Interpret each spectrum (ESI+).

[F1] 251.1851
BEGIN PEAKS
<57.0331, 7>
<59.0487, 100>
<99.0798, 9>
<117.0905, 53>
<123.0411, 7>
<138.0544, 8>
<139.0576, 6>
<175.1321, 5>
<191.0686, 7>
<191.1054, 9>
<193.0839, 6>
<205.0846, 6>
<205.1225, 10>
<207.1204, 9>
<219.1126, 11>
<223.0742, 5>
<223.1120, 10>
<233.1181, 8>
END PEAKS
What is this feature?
[M+H]+ of C12H26O5; a weak lead is Tetrapropylene glycol, CC(O)COC(C)COC(C)COC(C)CO or something close to it. tR 253 s.
Ranked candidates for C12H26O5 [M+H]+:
  Tetrapropylene glycol, CC(O)COC(C)COC(C)COC(C)CO, p=0.38
  CC(O)COCC(C)OC(C)COCC(C)O, p=0.09
  CC(O)COC(C)COCC(C)OCC(C)O, p=0.03
  other, p=0.50
Assigned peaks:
  57.0331 C3H5O+
  59.0487 C3H7O+
  99.0798 C6H11O+
  117.0905 C6H13O2+
  175.1321 C9H19O3+ (C3H8O2 lost)

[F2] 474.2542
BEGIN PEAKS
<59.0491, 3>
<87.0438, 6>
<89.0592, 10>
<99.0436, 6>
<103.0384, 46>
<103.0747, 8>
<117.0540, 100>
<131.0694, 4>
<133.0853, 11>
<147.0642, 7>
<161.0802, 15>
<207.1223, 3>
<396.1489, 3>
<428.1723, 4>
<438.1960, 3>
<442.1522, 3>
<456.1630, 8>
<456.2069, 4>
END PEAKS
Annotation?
Likely COC(=O)COCCOCCOCCOCCOCCOCCOCCOCC(=O)O (C19H36O12, [M+NH4]+). Likely class: Carboxylic acids and derivatives. tR 253 s.
Ranked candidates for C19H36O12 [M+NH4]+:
  COC(=O)COCCOCCOCCOCCOCCOCCOCCOCC(=O)O, p=0.71
  other, p=0.29
Assigned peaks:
  87.0438 C4H7O2+
  89.0592 C4H9O2+
  99.0436 C5H7O2+
  103.0384 C4H7O3+
  103.0747 C5H11O2+
  117.0540 C5H9O3+
  133.0853 C6H13O3+
  147.0642 C6H11O4+
  161.0802 C7H13O4+

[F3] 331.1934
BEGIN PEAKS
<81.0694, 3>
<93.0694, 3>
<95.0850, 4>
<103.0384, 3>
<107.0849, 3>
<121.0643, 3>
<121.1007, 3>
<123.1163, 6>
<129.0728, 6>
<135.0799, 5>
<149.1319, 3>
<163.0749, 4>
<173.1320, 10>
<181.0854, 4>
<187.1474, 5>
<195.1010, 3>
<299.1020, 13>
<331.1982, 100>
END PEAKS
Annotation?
Fragments with one fitting formula: 173.1320 C13H17+, 149.1319 C11H17+, 123.1163 C9H15+, 121.1007 C9H13+, 121.0643 C8H9O+, 107.0849 C8H11+, 103.0384 C4H7O3+, 95.0850 C7H11+, 93.0694 C7H9+, 81.0694 C6H9+. tR 255 s.

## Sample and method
Source given for the study: environmental samples
Instrument: LTQ Orbitrap Elite
Material: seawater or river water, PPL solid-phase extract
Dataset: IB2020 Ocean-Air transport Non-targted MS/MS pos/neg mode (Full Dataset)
